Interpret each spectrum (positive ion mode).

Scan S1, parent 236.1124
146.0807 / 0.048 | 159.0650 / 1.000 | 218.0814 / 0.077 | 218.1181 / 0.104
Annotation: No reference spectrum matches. Formula: undetermined. Fragments with one fitting formula: 159.0650 C7H11O4+. Retention time: 92 s.

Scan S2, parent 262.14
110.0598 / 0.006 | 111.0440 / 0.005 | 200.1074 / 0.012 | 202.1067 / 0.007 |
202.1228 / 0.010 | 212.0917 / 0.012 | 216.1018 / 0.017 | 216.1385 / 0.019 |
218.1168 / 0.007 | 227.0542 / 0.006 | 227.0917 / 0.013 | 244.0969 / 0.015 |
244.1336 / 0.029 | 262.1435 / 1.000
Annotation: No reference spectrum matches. Formula: undetermined. Fragments with one fitting formula: 111.0440 C6H7O2+, 110.0598 C6H8NO+. Retention time: 92 s.

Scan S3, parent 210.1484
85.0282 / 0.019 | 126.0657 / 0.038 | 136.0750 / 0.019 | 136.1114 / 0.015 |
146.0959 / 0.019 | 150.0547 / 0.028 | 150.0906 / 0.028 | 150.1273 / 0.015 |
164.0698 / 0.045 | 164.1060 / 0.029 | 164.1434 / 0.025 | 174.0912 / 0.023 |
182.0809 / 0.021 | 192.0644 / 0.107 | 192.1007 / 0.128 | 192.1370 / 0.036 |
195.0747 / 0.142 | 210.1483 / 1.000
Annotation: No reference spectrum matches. Formula: undetermined. Fragments with one fitting formula: 164.1434 C11H18N+, 150.1273 C10H16N+, 150.0906 C9H12NO+, 136.1114 C9H14N+, 136.0750 C8H10NO+, 85.0282 C4H5O2+. Retention time: 92 s.
